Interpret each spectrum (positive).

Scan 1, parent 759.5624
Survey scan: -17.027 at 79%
86.096[7.3] "C5H12N+"
184.073[100.0] "C5H15NO4P+"
185.076[47.3]
186.078[27.9]
191.106[5.1] "C12H15O2+"
236.287[4.9]
417.021[5.0]
441.020[5.1]
Identity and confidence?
Ion formula probably C41H80N2O8P+. This ion alone may not settle the call. Observed at 569 s. Collision energy 30.

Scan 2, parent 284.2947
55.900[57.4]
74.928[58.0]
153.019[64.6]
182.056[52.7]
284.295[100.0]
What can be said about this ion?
Ion formula probably C18H38NO+. Much of the strong signal is not assigned to this ion. Observed at 575 s. Collision energy 30.

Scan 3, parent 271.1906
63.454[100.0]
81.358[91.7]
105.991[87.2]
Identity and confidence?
Ion formula probably C15H27O4+. This scan alone may not settle the call. Much of the strong signal is not assigned to this ion. Observed at 575 s. Collision energy 30.

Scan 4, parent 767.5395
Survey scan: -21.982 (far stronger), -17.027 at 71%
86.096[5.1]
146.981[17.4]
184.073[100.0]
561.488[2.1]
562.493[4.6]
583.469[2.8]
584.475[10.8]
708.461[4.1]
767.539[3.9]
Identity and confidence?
Ion formula C41H78NNaO8P+; adduct and structure open. Class: Glycerophospholipids. What was isolated is the M+1 isotope of that ion. Observed at 578 s. Collision energy 30.

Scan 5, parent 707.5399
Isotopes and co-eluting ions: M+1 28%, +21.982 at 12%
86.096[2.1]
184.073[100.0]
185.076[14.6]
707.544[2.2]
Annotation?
Tentatively the lipid PC 30:0 (C38H76NO8P, [M+H]+). What was isolated is the M+1 isotope of that ion. Observed at 578 s. Collision energy 30.

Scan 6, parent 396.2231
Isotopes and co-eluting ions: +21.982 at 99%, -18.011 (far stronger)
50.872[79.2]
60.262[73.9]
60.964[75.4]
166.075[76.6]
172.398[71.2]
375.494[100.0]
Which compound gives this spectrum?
Ion formula probably C17H34NO9+. This ion alone may not settle the call. Much of the strong signal is not assigned to this ion. Observed at 580 s. Collision energy 30.

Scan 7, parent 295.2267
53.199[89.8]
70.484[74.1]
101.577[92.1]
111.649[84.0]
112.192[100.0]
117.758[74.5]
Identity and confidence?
Ion formula probably C18H31O3+. This ion alone may not settle the call. Much of the strong signal is not assigned to this ion. Observed at 582 s. Collision energy 30.

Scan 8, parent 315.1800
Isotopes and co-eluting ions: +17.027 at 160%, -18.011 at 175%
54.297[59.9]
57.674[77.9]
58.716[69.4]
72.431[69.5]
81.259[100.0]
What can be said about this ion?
Ion formula probably C16H27O6+. This ion alone may not settle the call. Much of the strong signal is not assigned to this ion. Observed at 582 s. Collision energy 30.

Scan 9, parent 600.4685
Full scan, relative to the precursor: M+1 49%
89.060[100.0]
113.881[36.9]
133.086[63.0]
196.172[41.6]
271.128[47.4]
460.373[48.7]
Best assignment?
Tentatively Polidocanol, CCCCCCCCCCCCOCCOCCOCCOCCOCCOCCOCCOCCOCCO or a related isomer (C30H62O10, [M+NH4]+). Observed at 583 s. Collision energy 30.

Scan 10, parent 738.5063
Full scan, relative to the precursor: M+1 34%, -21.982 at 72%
109.100[31.0] "C8H13+"
182.615[24.8]
187.680[27.2]
313.273[38.5] "C19H37O3+"
597.488[100.0] "C39H65O4+"
Best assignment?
Ion formula C41H73NO8P+; adduct and structure open. Class: Glycerophospholipids. Observed at 586 s. Collision energy 30.

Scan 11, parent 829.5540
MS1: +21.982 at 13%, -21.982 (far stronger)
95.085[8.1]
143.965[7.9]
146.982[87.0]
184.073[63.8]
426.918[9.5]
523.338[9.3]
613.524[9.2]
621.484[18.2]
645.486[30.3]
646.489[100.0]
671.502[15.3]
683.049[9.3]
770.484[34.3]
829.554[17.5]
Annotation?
Tentatively the lipid PC 38:6 (C46H80NO8P, [M+Na]+). What was isolated is the M+1 isotope of that ion. Observed at 592 s. Collision energy 30.

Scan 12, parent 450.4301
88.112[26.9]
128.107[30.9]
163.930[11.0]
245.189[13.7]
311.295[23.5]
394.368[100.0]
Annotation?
By mass alone: 128.107 C7H14NO+, 88.112 C5H14N+. The spectrum may be mixed. Observed at 593 s. Collision energy 30.

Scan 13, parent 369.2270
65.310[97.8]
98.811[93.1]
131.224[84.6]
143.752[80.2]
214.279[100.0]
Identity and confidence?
Ion formula probably C20H33O6+. This ion alone may not settle the call. Much of the strong signal is not assigned to this ion. The spectrum may be mixed. Observed at 594 s. Collision energy 30.

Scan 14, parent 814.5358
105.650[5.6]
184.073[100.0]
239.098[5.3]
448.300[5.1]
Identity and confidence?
Ion formula C45H78NNaO8P+; adduct and structure open. Class: Glycerophospholipids. This ion alone may not settle the call. The spectrum may be mixed. Observed at 601 s. Collision energy 30.

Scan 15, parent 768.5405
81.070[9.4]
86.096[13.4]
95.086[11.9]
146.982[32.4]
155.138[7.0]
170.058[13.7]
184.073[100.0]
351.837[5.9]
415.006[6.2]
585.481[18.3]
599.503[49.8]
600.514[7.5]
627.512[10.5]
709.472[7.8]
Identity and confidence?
By mass alone: 95.086 C7H11+, 86.096 C5H12N+, 81.070 C6H9+. The spectrum may be mixed. Observed at 609 s. Collision energy 30.

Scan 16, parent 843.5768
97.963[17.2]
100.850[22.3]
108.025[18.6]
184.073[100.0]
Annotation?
Ion formula probably C45H82N2O10P+. The spectrum may be mixed. Observed at 609 s. Collision energy 30.

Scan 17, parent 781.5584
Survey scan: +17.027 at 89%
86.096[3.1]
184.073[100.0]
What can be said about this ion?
Probably PC 36:5, C44H78NO8P, as [M+H]+. What was isolated is the M+1 isotope of that ion. Observed at 610 s. Collision energy 30.

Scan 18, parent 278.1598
73.978[45.1]
97.066[51.2] "C6H9O+"
115.075[100.0] "C6H11O2+"
149.024[52.0] "C8H5O3+"
Which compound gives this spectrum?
Ion formula probably C12H24NO6+. The call may need more than this one scan. The spectrum may be mixed. Observed at 615 s. Collision energy 30.

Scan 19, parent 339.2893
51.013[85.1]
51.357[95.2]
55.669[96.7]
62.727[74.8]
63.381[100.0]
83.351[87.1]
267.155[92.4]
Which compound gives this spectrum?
Ion formula probably C21H39O3+. Possibly formed in the source. Much of the strong signal is not assigned to this ion. The spectrum may be mixed. Observed at 616 s. Collision energy 30.

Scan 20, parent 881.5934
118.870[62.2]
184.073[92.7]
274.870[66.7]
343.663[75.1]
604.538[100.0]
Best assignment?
Ion formula probably C45H87NO13P+. What was isolated is the M+1 isotope of that ion. The spectrum may be mixed. Observed at 620 s. Collision energy 30.

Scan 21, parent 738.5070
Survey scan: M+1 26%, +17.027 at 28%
99.319[12.9]
187.184[11.7]
306.467[14.5]
313.274[52.2] "C19H37O3+"
597.486[100.0] "C39H65O4+"
What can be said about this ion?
Ion formula probably C41H73NO8P+. Class: Glycerophospholipids. Observed at 622 s. Collision energy 30.

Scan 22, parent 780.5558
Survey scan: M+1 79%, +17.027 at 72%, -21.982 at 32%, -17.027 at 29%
84.914[10.6]
116.808[10.7]
184.073[100.0] "C5H15NO4P+"
423.746[11.1]
518.640[11.0]
What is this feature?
Probably PC 36:5, C44H78NO8P, as [M+H]+. This scan alone may not settle the call. Observed at 630 s. Collision energy 30.

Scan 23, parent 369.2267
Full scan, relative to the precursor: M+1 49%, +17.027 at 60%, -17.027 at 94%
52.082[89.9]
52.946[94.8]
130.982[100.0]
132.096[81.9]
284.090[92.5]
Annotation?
Ion formula probably C20H33O6+. This ion alone may not settle the call. Much of the strong signal is not assigned to this ion. Observed at 630 s. Collision energy 30.

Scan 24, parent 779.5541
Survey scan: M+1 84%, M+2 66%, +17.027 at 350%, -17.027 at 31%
119.162[36.1]
184.074[100.0] "C5H15NO4P+"
563.501[89.7] "C36H67O4+"
Best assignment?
Likely formula C40H76NO10P ([M+NH4]+, ion C40H80N2O10P+). Observed at 630 s. Collision energy 30.

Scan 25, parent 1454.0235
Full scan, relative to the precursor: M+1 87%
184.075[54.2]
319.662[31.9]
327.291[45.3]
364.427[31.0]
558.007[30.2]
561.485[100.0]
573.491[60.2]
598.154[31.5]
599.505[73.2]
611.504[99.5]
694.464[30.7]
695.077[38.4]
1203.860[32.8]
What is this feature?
Ion formula probably C78H148N2NaO16P2+. This ion alone may not settle the call. Much of the strong signal is not assigned to this ion. Observed at 649 s. Collision energy 30.

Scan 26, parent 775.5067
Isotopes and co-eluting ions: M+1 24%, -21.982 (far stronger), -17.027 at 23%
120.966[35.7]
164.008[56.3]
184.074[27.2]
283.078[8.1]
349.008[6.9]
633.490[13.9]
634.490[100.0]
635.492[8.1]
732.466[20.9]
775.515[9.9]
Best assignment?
Ion formula probably C42H74NNaO8P+. What was isolated is the M+1 isotope of that ion. Observed at 653 s. Collision energy 30.

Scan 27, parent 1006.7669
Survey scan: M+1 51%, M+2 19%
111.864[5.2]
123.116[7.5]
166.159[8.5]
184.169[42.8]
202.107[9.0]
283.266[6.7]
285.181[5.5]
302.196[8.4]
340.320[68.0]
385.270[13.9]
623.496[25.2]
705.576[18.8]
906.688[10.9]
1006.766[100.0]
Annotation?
By mass alone: 166.159 C11H20N+, 123.116 C9H15+. Observed at 657 s. Collision energy 30.

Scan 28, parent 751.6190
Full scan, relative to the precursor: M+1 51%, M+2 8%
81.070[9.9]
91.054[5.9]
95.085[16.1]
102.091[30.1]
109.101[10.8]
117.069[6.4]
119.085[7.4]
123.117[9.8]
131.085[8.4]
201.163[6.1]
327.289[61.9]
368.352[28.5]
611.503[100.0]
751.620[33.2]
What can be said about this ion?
By mass alone: 131.085 C10H11+, 123.117 C9H15+, 119.085 C9H11+, 117.069 C9H9+, 109.101 C8H13+, 102.091 C5H12NO+, 95.085 C7H11+, 91.054 C7H7+, 81.070 C6H9+. Observed at 657 s. Collision energy 30.

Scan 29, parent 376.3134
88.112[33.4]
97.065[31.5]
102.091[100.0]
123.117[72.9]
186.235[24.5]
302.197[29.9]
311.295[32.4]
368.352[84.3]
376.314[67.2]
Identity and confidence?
By mass alone: 123.117 C9H15+, 102.091 C5H12NO+, 97.065 C6H9O+, 88.112 C5H14N+. The spectrum may be mixed. Observed at 660 s. Collision energy 30.

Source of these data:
Organism or sample type: Caenorhabditis elegans
Mass spectrometer: Thermo Orbitrap ID-X Tribrid
Material: whole worms (day 1 adults)
Method: positive mode lipidomics, C18
Genotype: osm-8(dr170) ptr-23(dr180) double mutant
Medium: NGM plates with OP50, 51 mM NaCl
Time: day 1 adult
Sample: sample source: C.Elegans tissue
Dataset: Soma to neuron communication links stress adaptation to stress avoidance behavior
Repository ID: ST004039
